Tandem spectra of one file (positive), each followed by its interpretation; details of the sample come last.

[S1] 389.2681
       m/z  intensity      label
   105.070       3228    C8H9+
   107.085       3616   C8H11+
   117.070       2167    C9H9+
   119.086       2910   C9H11+
   131.085       2673  C10H11+
   133.099       3286  C10H13+
   143.087       2285  C11H11+
   145.102       3357  C11H13+
   147.116       3582  C11H15+
   159.116       5122  C12H15+
   161.131       3240  C12H17+
   169.101       3523  C13H13+
   171.115       3062  C13H15+
   177.125       2191 C12H17O+
   185.133       2981  C14H17+
   199.148       2744 C15H19+ (C9H18O4 lost)
   209.132       2581 C16H17+ (C8H20O4 lost)
   211.147       5029 C16H19+ (C8H18O4 lost)
   213.162       2803 C16H21+ (C8H16O4 lost)
   229.157       3640 C16H21O+ (C8H16O3 lost)
   247.170       2944 C16H23O2+ (C8H14O2 lost)
   259.168       2238 C17H23O2+ (C7H14O2 lost)
   261.184       4524 C17H25O2+ (C7H12O2 lost)
   335.236       5122 C24H31O+ (3 H2O lost)
   353.245       9067 C24H33O2+ (2 H2O lost)
   354.250       2710
   355.262      10000
   371.257       6123 C24H35O3+ (H2O lost)
Ion formula C24H37O4+; adduct and structure open. Likely class: Steroids and steroid derivatives. It comes off at 6.1 min.

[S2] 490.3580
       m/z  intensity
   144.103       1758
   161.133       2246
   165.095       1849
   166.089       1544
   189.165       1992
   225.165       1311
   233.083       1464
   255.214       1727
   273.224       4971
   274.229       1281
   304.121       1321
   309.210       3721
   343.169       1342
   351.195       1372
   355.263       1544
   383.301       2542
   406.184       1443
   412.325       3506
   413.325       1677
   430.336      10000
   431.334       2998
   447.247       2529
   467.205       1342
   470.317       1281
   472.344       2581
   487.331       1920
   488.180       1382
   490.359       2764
Ion formula probably C29H48NO5+. A better scan would help confirm this. It comes off at 6.2 min.

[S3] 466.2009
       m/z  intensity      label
   135.116       1003  C10H15+
   163.088       1774 C9H11N2O+
   166.087       1639 C9H12NO2+
   225.102       1426 C14H13N2O+
   226.109       1389
   239.121       1212 C8H19N2O6+
   259.115       1277 C12H19O6+
   271.109       1017
   285.125       3228
   286.130       2206
   287.137       1041 C16H19N2O3+ (C9H9NO3 lost)
   297.125       1519
   304.120       2722
   333.150       1686 C22H21O3+ (C3H7N3O3 lost)
   343.133       2048 C23H19O3+ (C2H9N3O3 lost)
   343.158       1277
   378.151       1467
   388.171       1013 C21H26NO6+ (C4H2N2 lost)
   389.151       1989 C23H21N2O4+ (C2H7NO2 lost)
   391.153        970 C24H23O5+ (CH5N3O lost)
   392.165       1198
   393.170       1370 C24H25O5+ (CH3N3O lost)
   406.178       6484 C23H24N3O4+ (C2H4O2 lost)
   407.182       1482
   448.184       1171 C25H26N3O5+ (H2O lost)
   449.175       1231
   451.180       2416
   466.200      10000 precursor
Ion formula probably C25H28N3O6+. A better scan would help confirm this. It comes off at 6.2 min.
Chance of each structure for C25H27N3O6 [M+H]+: Uroerythrin, C=CC1=C(C)C(=O)N=C1C=c1[nH]c(=Cc2[nH]c(O)c(C)c2CCC(=O)O)c(CCC(=O)O)c1C 15% | C=CC1=C(C)C(C=c2[nH]c(=Cc3[nH]c(O)c(C)c3CCC(=O)O)c(CCC(=O)O)c2C)=NC1=O 5% | C=CC1=C(C)C(=O)NC1=Cc1[nH]c(C=C2NC(=O)C(C)=C2CCC(=O)O)c(CCC(=O)O)c1C 4% | C=CC1=C(C)C(=Cc2[nH]c(C=C3NC(=O)C(C)=C3CCC(=O)O)c(CCC(=O)O)c2C)NC1=O 4% | something else 72%

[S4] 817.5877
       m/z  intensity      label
   206.083        406
   207.139        494 C13H19O2+
   261.188        732
   355.264       4436 C24H35O2+
   356.270       1360
   373.275      10000 C24H37O3+
   374.279       2445
   391.288        484
   402.206        537
Ion formula probably C48H81O10+. A better scan would help confirm this. It comes off at 6.2 min.

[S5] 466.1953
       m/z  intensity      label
   133.088       1537
   163.085       1750 C9H11N2O+
   166.087       2455 C9H12NO2+
   183.115       1771  C14H15+
   189.101       1942 C11H13N2O+
   213.165       2498
   227.115       2230 C14H15N2O+
   230.165       1600 C14H20N3+
   241.156       1921
   258.097       1750 C11H16NO6+
   268.118       1558 C13H18NO5+ (C12H10N2O lost)
   271.105       1814 C15H15N2O3+ (C10H13NO3 lost)
   285.119       3726
   286.132       3533 C19H16N3+ (C6H12O6 lost)
   299.139       1622
   304.117       3030 C16H18NO5+ (C9H10N2O lost)
   319.130       2092
   331.125       1974
   343.162       2979 C19H23N2O4+ (C6H5NO2 lost)
   355.256       1814
   360.160       1580 C23H22NO3+ (C2H6N2O3 lost)
   369.238       1996
   406.175       4749 C23H24N3O4+ (C2H4O2 lost)
   407.175       2059
   448.182       1665 C25H26N3O5+ (H2O lost)
   449.166       2646 C25H25N2O6+ (NH3 lost)
   451.169       3083
   466.193      10000 precursor
Ion formula probably C25H28N3O6+. A better scan would help confirm this. It comes off at 6.3 min.
Chance of each structure for C25H27N3O6 [M+H]+: Uroerythrin, C=CC1=C(C)C(=O)N=C1C=c1[nH]c(=Cc2[nH]c(O)c(C)c2CCC(=O)O)c(CCC(=O)O)c1C 17% | C=CC1=C(C)C(C=c2[nH]c(=Cc3[nH]c(O)c(C)c3CCC(=O)O)c(CCC(=O)O)c2C)=NC1=O 6% | C=CC1=C(C)C(=O)NC1=Cc1[nH]c(C=C2NC(=O)C(C)=C2CCC(=O)O)c(CCC(=O)O)c1C 5% | C=CC1=C(C)C(=Cc2[nH]c(C=C3NC(=O)C(C)=C3CCC(=O)O)c(CCC(=O)O)c2C)NC1=O 4% | C=Cc1c(C=c2[nH]c(=CC3=NC(=O)C(C)=C3CCC(=O)O)c(CCC(=O)O)c2C)[nH]c(O)c1C 3% | something else 65%

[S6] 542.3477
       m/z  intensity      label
   120.077       2964
   124.080       3728
   133.084       5557
   147.116       5508  C11H15+
   148.080       3186 C6H14NOS+
   166.089       6421 C6H16NO2S+
   177.109       3408
   199.147       5850  C15H19+
   213.159       4075
   239.176       3135  C18H23+
   253.193      10000  C19H25+
   254.194       3235
   255.205       5430
   281.224       4026  C21H29+
   303.172       3110
   349.284       8125 C26H37+ (C3H15NO6S lost)
   350.284       3606 C22H40NS+ (C7H12O6 lost)
   367.297       5977 C26H39O+ (C3H13NO5S lost)
   368.304       4148
   385.303       3975
   399.266       7456 C26H39OS+ (C3H13NO5 lost)
   427.191       2888
   470.306       4641 C29H44NO2S+ (H8O4 lost)
   471.307       3950 C26H47O5S+ (C3H5NO lost)
   488.317       5850 C29H46NO3S+ (3 H2O lost)
   489.314       5459
   506.327       3828 C29H48NO4S+ (2 H2O lost)
   542.349       3999 precursor
C29H52NO6S+; most likely C29H51NO6S as [M+H]+. No structure assigned. Likely class: Steroids and steroid derivatives. A better scan would help confirm this. It comes off at 6.3 min.

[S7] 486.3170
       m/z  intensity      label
   109.052        151
   121.101        161   C9H13+
   135.114        147
   152.058        166
   162.086        204
   166.085        264 C9H12NO2+
   188.101        305
   200.105        146 C13H14NO+
   247.058        170 C13H11O5+
   359.164        143
   432.286        622 C29H38NO2+ (3 H2O lost)
   433.290        176
   437.230        145
   450.294       2800 C29H40NO3+ (2 H2O lost)
   451.297       1149
   452.301        170
   468.305       3552 C29H42NO4+ (H2O lost)
   469.308       1144
   470.313        489
   486.317      10000 precursor
Ion formula probably C29H44NO5+. A better scan would help confirm this. It comes off at 6.3 min.
Chance of each structure for C29H43NO5 [M+H]+: CC12CCC3C(CCC4(O)CC(O)CCC34C=NC3CCCCC3)C1(O)CCC2C1=CC(=O)OC1 17% | something else 83%

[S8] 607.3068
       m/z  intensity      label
   148.074       3296 C9H10NO+
   149.078        461
   166.085      10000 C9H12NO2+
   167.087       1100
   273.157       1925
   291.167       2751
   292.170        470
   357.140        576
   482.223        518 C26H32N3O6+ (C7H11NO lost)
C33H43N4O7+; most likely C33H42N4O7 as [M+H]+. No structure assigned. Likely class: Tetrapyrroles and derivatives. It comes off at 6.4 min.

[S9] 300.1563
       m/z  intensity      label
   112.074       1445 C6H10NO+ (C12H12O2 lost)
   123.042       2817 C7H7O2+ (C11H15NO lost)
   124.075       1048 C7H10NO+ (C11H12O2 lost)
   131.049        953 C9H7O+ (C9H15NO2 lost)
   138.091       1262 C8H12NO+ (C10H10O2 lost)
   141.068       6685 C11H9+ (C7H13NO3 lost)
   147.042        781 C9H7O2+ (C9H15NO lost)
   148.074       1488 C9H10NO+ (C9H12O2 lost)
   166.084       1635 C9H12NO2+ (C9H10O lost)
   169.063       7153 C12H9O+ (C6H13NO2 lost)
   170.067       1273
   173.057       1121 C11H9O2+ (C7H13NO lost)
   174.088        775
   179.128        828
   180.101       1210 C10H14NO2+ (C8H8O lost)
   187.072       2211
   197.057       1792 C13H9O2+ (C5H13NO lost)
   198.061        891
   213.103        848
   214.109        848
   215.067       3872 C13H11O3+ (C5H11N lost)
   215.115       2556
   226.120        786 C15H16NO+ (C3H6O2 lost)
   228.123       1451
   229.132        870
   230.138        828
   243.146      10000
   288.144        801
Ion formula probably C18H22NO3+. It comes off at 6.4 min.

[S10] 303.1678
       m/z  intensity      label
   112.074        517 C6H10NO+ (C11H13NO2 lost)
   123.041        581
   124.074       1170 C7H10NO+ (C10H13NO2 lost)
   148.074       2629 C9H10NO+ (C8H13NO2 lost)
   166.085       1855 C9H12NO2+ (C8H11NO lost)
   179.127        571
   180.101        720 C10H14NO2+ (C7H9NO lost)
   187.121        554 C12H15N2+ (C5H8O3 lost)
   198.128        643 C14H16N+ (C3H7NO3 lost)
   201.135        517
   210.090        415 C14H12NO+ (C3H11NO2 lost)
   213.101        551 C13H13N2O+ (C4H10O2 lost)
   214.107       1088
   215.117       1871 C13H15N2O+ (C4H8O2 lost)
   215.151        726
   224.119        403
   226.120       1541 C15H16NO+ (C2H7NO2 lost)
   227.119        790 C14H15N2O+ (C3H8O2 lost)
   228.124       1344
   229.130       1128 C14H17N2O+ (C3H6O2 lost)
   230.138        807
   231.146        765 C14H19N2O+ (C3H4O2 lost)
   243.147      10000 C15H19N2O+ (C2H4O2 lost)
   244.150       2152
   257.159        479
   267.148        494 C17H19N2O+ (2 H2O lost)
   288.143        470
   303.168       2634 precursor
[M+H]+ of C17H22N2O3; a weak lead is CCC1=C(C)C(=O)NC1=Cc1[nH]c(C)c(CCC(=O)O)c1C or something close to it. Likely class: Tetrapyrroles and derivatives. It comes off at 6.5 min.
Chance of each structure for C17H22N2O3 [M+H]+: CCC1=C(C)C(=O)NC1=Cc1[nH]c(C)c(CCC(=O)O)c1C 20% | CCC1=C(CC)C(=Cc2[nH]cc(CCC(=O)O)c2C)NC1=O 4% | CCC1=C(C)C(=O)NC1=Cc1cc(C)c(CCCC(=O)O)[nH]1 3% | something else 73%

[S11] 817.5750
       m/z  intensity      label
   102.065        776
   109.101        467   C8H13+
   115.075        614 C6H11O2+
   124.080        709
   133.083       1830
   144.071        523
   155.098        558
   166.084        756
   168.103        693
   177.109       1125
   180.100        824
   221.133        598  C17H17+
   232.123        475
   247.164       1026
   254.130        455
   309.186        499 C21H25O2+
   337.248       1497 C24H33O+
   338.255        543
   343.160        483 C13H27O10+
   344.166        519
   355.260       8867 C24H35O2+
   356.262       3062
   357.265        547
   373.269      10000 C24H37O3+
   374.273       2408
   375.271        543
   591.318        942 C32H47O10+
   592.315        447
Ion formula probably C48H81O10+. It comes off at 6.5 min.
Chance of each structure for C24H40O5 [2M+H]+: cholic acid, CC(CCC(=O)O)C1CCC2C3C(O)CC4CC(O)CCC4(C)C3CC(O)C12C 30% | something else 70%

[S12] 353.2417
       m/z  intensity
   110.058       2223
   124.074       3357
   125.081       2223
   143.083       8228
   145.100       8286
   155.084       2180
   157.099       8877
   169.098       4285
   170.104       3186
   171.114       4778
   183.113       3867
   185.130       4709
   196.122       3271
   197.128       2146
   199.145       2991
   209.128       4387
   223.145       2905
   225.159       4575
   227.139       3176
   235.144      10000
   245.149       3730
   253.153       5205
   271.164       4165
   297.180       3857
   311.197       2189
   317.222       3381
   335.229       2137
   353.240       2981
Neutral losses: H2O to 335.229, 2 H2O to 317.222, C4H8 to 297.180. Formula candidates: C19H33N2O4+ (96% of fragment height). The first would be C19H32N2O4 as [M+H]+. Under C19H33N2O4+: fragment formulas: 335.229 C19H31N2O3+, 317.222 C19H29N2O2+, 311.197 C16H27N2O4+, 297.180 C15H25N2O4+, 271.164 C13H23N2O4+, 253.153 C13H21N2O3+, 245.149 C11H21N2O4+, 235.144 C13H19N2O2+, 227.139 C11H19N2O3+, 225.159 C12H21N2O2+, 209.128 C11H17N2O2+, 199.145 C10H19N2O2+, 197.128 C10H17N2O2+, 183.113 C9H15N2O2+, 171.114 C8H15N2O2+, 169.098 C8H13N2O2+, 157.099 C12H13+, 155.084 C12H11+, 145.100 C11H13+, 143.083 C6H11N2O2+, 124.074 C7H10NO+, 110.058 C6H8NO+. It comes off at 6.6 min.

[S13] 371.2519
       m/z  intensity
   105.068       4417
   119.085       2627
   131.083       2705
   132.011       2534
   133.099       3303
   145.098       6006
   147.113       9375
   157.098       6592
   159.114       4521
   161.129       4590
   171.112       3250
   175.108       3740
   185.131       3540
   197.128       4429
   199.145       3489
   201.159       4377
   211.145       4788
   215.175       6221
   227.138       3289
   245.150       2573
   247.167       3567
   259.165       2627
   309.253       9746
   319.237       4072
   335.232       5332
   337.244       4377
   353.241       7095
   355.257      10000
Neutral losses: H2O to 353.241, 2 H2O to 335.232. Formula candidates: C19H35N2O5+ (100% of fragment height). The first would be C19H34N2O5 as [M+H]+. Under C19H35N2O5+: fragments: 353.241 C19H33N2O4+, 335.232 C19H31N2O3+, 309.253 C18H33N2O2+, 259.165 C12H23N2O4+, 247.167 C16H23O2+, 227.138 C11H19N2O3+, 215.175 C11H23N2O2+, 201.159 C10H21N2O2+, 199.145 C10H19N2O2+, 197.128 C10H17N2O2+, 185.131 C14H17+, 175.108 C7H15N2O3+, 171.112 C8H15N2O2+, 161.129 C7H17N2O2+, 159.114 C7H15N2O2+, 157.098 C7H13N2O2+, 147.113 C6H15N2O2+, 145.098 C6H13N2O2+, 133.099 C10H13+, 131.083 C10H11+, 119.085 C9H11+, 105.068 C8H9+. It comes off at 6.6 min.

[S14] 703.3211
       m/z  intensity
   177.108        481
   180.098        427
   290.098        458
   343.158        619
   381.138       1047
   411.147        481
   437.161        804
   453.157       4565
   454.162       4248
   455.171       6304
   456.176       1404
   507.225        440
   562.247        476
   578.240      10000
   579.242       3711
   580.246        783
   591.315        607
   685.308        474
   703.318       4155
No confident match or formula. It comes off at 6.6 min.

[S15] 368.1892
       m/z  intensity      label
   105.069       1031    C8H9+
   106.065        858   C7H8N+
   107.086        920   C8H11+
   109.100       1573   C8H13+
   113.044        928
   117.069       1667    C9H9+
   119.088        975  C6H15S+
   120.015       1267
   131.086       1833  C10H11+
   132.012      10000 C4H6NO2S+
   133.100       1298  C10H13+
   134.008       1667
   135.117        999  C10H15+
   143.086       1865  C11H11+
   145.101       1267  C11H13+
   146.027       1133 C5H8NO2S+
   160.044        944
   172.042       1313 C7H10NO2S+ (C12H20O2 lost)
   185.131       1235 C14H17+ (C5H13NO4S lost)
   211.145       1763
   227.142       1204 C16H19O+ (C3H11NO3S lost)
   262.164       2305 C16H24NS+ (C3H6O4 lost)
   308.166       4651 C17H26NO2S+ (C2H4O2 lost)
   309.171        960
   309.268       1110
   322.183       2313 C18H28NO2S+ (CH2O2 lost)
   323.185        975
   368.189       3044 precursor
C19H30NO4S+; most likely C19H29NO4S as [M+H]+. No structure assigned. It comes off at 6.7 min.

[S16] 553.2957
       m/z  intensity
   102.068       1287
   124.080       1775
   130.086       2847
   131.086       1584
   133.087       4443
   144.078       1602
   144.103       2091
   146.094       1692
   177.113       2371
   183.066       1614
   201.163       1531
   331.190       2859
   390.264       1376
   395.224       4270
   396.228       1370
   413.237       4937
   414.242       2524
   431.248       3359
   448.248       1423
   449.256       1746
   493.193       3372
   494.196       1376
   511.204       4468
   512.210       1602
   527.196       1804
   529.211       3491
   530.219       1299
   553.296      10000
Unknown. It comes off at 6.8 min.

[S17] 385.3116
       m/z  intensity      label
    93.071       3369    C7H9+
    95.086       3462   C7H11+
   105.069       3923    C8H9+
   107.086       5488   C8H11+
   109.103       3462   C8H13+
   119.085       3445   C9H11+
   121.101       5654   C9H13+
   131.086       4070  C10H11+
   135.117       5156  C10H15+
   145.101       5601  C11H13+
   147.118       4658  C11H15+
   149.134       3997
   157.100       3242  C12H13+
   159.117       6167  C12H15+
   161.133       4548  C12H17+
   171.121       3186
   185.135       3445
   187.151       3113
   189.165       6006 C14H21+ (C12H20O2 lost)
   201.162       3721 C15H21+ (C11H20O2 lost)
   213.165       6113 C16H21+ (C10H20O2 lost)
   215.179       5635 C16H23+ (C10H18O2 lost)
   227.179       7700 C17H23+ (C9H18O2 lost)
   241.196       2891 C18H25+ (C8H16O2 lost)
   253.195       3076 C19H25+ (C7H16O2 lost)
   255.213       6426
   297.258       3923 C22H33+ (C4H8O2 lost)
   385.310      10000 precursor
Ion formula C26H41O2+; adduct and structure open. A better scan would help confirm this. It comes off at 6.9 min.

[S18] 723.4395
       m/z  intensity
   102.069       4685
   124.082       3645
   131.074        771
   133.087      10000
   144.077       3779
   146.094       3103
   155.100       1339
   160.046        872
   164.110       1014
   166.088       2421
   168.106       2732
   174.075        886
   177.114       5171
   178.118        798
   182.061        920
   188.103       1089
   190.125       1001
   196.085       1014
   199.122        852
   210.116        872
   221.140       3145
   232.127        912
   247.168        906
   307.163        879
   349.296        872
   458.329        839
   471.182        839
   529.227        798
[M+H]+ of C32H66O17; probably HO-PEG16-OH, OCCOCCOCCOCCOCCOCCOCCOCCOCCOCCOCCOCCOCCOCCOCCOCCO or a near isomer. It comes off at 6.9 min.

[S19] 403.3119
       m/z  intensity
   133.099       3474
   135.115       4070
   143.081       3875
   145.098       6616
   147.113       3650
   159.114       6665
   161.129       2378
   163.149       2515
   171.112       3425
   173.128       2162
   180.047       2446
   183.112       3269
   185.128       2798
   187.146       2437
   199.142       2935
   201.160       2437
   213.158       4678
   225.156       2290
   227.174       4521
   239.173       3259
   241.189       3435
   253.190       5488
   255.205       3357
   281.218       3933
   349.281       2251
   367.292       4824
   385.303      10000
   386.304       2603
Neutral losses: H2O to 385.303, 2 H2O to 367.292, 3 H2O to 349.281. By mass alone: 163.149 C12H19+. It comes off at 6.9 min.

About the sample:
Organisms in the study include: Homo sapiens, Rattus norvegicus
Mass spectrometer: maXis
Preparation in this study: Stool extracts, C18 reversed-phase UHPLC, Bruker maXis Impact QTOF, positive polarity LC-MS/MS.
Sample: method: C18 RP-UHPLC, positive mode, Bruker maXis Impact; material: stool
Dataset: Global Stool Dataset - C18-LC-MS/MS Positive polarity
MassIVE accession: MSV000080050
